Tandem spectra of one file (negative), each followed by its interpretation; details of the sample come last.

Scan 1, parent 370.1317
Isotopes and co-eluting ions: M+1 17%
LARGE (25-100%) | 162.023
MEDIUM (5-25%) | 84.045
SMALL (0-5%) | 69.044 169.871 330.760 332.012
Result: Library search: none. Candidate ion formulas, none certain: C19H21N3O3P- (score 0.51, explains 69%); C17H24NO6S- (score 0.47, explains 69%). If right, neutral C19H22N3O3P, [M-H]-. It comes off at 240 s. Collision energy 30.

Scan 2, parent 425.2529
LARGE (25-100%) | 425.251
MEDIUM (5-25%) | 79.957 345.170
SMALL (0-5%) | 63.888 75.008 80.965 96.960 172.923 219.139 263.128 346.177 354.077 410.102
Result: Best ion formula, uncertain: C23H37O7-. A better scan would help confirm this. (p = 0.87) The spectrum may be mixed. It comes off at 233 s. Collision energy 30.
Annotated peaks: 75.008 = C2H3O3-; 219.139 = C14H19O2-; 263.128 = C15H19O4-; 345.170 = C20H25O5- (C3H12O2 lost); 425.251 = C23H37O7- (precursor)

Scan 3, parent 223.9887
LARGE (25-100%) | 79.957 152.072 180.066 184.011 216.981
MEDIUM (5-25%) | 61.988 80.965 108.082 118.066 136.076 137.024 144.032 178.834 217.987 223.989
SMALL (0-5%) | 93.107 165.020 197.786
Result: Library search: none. Formula: undetermined. The spectrum may be mixed. It comes off at 216 s. Collision energy 30.

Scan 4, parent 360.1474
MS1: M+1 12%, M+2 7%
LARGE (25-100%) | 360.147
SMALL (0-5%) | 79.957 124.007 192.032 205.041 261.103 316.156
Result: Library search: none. Candidate ion formulas, none certain: C16H26NO6S- (score 0.14, explains 62%). It comes off at 244 s. Collision energy 30.

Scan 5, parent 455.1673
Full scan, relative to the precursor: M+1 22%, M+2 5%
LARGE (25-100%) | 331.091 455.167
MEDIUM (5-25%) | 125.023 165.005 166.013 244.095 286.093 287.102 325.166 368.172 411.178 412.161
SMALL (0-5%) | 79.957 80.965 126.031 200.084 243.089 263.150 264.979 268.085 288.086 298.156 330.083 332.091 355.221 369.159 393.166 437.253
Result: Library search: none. Formula: undetermined. Mass differences fit HNCO to 412.161. It comes off at 226 s. Collision energy 30.

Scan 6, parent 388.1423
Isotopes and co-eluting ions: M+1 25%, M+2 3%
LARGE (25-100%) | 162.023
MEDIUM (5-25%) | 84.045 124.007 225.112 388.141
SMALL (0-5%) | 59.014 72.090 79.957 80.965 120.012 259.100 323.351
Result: Best ion formula, uncertain: C17H26NO7S-. Class: Carboxylic acids and derivatives. (p = 0.51). It comes off at 221 s. Collision energy 30.
Annotated peaks: 84.045 = C4H6NO-; 124.007 = C2H6NO3S-; 162.023 = C5H8NO3S-; 388.141 = C17H26NO7S- (precursor)

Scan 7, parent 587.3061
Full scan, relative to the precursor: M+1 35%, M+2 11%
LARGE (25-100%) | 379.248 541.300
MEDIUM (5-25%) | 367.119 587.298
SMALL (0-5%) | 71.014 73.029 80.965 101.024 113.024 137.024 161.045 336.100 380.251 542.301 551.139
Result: Best ion formula, uncertain: C29H47O12-. (p = 0.85). It comes off at 240 s. Collision energy 30.
Annotated peaks: 379.248 = C22H35O5-; 541.300 = C28H45O10- (CH2O2 lost)

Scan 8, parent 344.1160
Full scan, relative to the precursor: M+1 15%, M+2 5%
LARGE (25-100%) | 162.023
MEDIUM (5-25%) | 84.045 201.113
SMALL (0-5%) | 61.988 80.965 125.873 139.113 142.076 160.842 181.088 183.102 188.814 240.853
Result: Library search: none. Candidate ion formulas, none certain: C15H22NO6S- (score 0.85, explains 68%). If right, neutral C15H23NO6S, [M-H]-. If C15H22NO6S-: peaks explained: 201.113 C10H17O4-, 162.023 C5H8NO3S-, 84.045 C4H6NO-. It comes off at 224 s. Collision energy 30.

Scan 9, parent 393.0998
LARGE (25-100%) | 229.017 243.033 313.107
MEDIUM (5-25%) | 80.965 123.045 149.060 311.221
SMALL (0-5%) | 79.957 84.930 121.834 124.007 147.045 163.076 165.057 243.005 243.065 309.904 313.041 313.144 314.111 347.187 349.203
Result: Ion C19H21O7S-, likely [M-H]- of C19H22O7S; structure open. A better scan would help confirm this. (p = 0.90) The spectrum may be mixed. It comes off at 238 s. Collision energy 30.
Annotated peaks: 80.965 = HO3S-; 123.045 = C7H7O2-; 149.060 = C9H9O2-; 229.017 = C9H9O5S-; 243.033 = C10H11O5S-; 313.107 = C18H17O5- (CH4O2S lost); 313.144 = C19H21O4- (SO3 lost)

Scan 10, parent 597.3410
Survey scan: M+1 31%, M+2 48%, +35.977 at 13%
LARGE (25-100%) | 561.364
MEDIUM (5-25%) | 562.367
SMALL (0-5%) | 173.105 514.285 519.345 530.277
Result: Ion C30H50ClN4O6-, likely [M+Cl]- of C30H50N4O6; structure open. Class: Steroids and steroid derivatives. Another ion of the same compound would help confirm this. (p = 0.90). It comes off at 238 s. Collision energy 30.
Annotated peaks: 561.364 = C30H49N4O6- (HCl lost)

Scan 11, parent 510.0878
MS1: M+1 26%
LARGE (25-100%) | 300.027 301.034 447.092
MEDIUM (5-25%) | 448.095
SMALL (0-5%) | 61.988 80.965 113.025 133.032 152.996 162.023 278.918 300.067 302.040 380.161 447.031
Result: Best ion formula, uncertain: C21H20NO14-. (p = 0.58). It comes off at 228 s. Collision energy 30.
Annotated peaks: 300.027 = C15H8O7-•; 301.034 = C15H9O7-

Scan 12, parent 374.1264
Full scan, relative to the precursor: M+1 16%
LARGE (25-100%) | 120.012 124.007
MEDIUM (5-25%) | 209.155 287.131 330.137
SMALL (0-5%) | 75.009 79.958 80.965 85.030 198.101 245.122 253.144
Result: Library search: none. Candidate ion formulas, none certain: C16H24NO7S- (score 0.25, explains 86%). Mass differences fit CO2 to 330.137. It comes off at 232 s. Collision energy 30.

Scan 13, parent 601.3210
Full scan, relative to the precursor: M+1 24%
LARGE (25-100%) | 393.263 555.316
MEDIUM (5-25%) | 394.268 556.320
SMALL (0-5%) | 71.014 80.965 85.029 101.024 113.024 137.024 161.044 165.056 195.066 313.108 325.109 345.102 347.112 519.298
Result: Best ion formula, uncertain: C30H49O12-. (p = 0.79). It comes off at 241 s. Collision energy 30.
Annotated peaks: 393.263 = C23H37O5-; 555.316 = C29H47O10- (CH2O2 lost)

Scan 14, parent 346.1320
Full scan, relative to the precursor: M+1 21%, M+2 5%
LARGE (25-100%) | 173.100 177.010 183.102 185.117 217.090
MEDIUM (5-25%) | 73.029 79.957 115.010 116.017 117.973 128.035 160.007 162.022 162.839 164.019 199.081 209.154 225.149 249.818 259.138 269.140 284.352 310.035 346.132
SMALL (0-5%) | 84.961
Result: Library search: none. Formula: undetermined. Mass differences fit C5H7NO3 to 217.090. It comes off at 225 s. Collision energy 30.

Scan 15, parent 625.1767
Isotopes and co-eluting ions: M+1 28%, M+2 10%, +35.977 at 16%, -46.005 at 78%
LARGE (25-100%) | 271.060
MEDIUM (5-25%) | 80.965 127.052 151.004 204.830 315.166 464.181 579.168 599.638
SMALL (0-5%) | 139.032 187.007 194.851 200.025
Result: Best ion formula, uncertain: C28H33O16-. Another ion of the same compound would help confirm this. (p = 0.83). It comes off at 223 s. Collision energy 30.
Annotated peaks: 271.060 = C15H11O5-

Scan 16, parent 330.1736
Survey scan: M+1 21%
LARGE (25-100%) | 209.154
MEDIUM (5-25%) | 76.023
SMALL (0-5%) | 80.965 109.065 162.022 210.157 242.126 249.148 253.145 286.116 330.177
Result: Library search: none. Candidate ion formulas, none certain: C16H28NO4S- (score 0.87, explains 75%). If right, neutral C16H29NO4S, [M-H]-. If C16H28NO4S-: fragments: 209.154 C13H21O2-, 76.023 C2H6NS-. It comes off at 239 s. Collision energy 30.

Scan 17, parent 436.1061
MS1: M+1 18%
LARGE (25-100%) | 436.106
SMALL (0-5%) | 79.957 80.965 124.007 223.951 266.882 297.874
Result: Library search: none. Candidate ion formulas, none certain: C20H22NO8S- (score 0.83, explains 72%). If right, neutral C20H23NO8S, [M-H]-. If C20H22NO8S-: fragments: 223.951 C4H2NO8S-, 124.007 C2H6NO3S-, 80.965 HO3S-. It comes off at 217 s. Collision energy 30.

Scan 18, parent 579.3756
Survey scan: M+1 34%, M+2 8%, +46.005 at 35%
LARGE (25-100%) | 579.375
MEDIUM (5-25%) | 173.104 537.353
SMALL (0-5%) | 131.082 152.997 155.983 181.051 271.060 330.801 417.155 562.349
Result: Ion C30H51N4O7-, likely [M-H]- of C30H52N4O7; structure open. Class: Steroids and steroid derivatives. (p = 0.72). It comes off at 227 s. Collision energy 30.
Annotated peaks: 131.082 = C5H11N2O2-; 173.104 = C6H13N4O2-; 271.060 = C15H11O5-; 537.353 = C29H49N2O7- (CH2N2 lost); 562.349 = C30H48N3O7- (NH3 lost); 579.375 = C30H51N4O7- (precursor)

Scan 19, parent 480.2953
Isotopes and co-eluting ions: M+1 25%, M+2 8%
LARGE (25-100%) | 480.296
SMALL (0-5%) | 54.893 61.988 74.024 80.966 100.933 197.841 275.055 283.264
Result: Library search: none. Candidate ion formulas, none certain: C26H42NO7- (score 0.80, explains 53%). If C26H42NO7-: peaks explained: 283.264 C18H35O2-, 74.024 C2H4NO2-. It comes off at 236 s. Collision energy 30.

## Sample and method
Organism: Mus musculus
Acquired on: Thermo Orbitrap Exploris 120
Time: 8 weeks
Dose: 12 mg/kg
Treatment: sodium fluoride (gavage)
Strain: C57BL/6J
Material: ileal contents
Extract: 80% methanol-water
Title: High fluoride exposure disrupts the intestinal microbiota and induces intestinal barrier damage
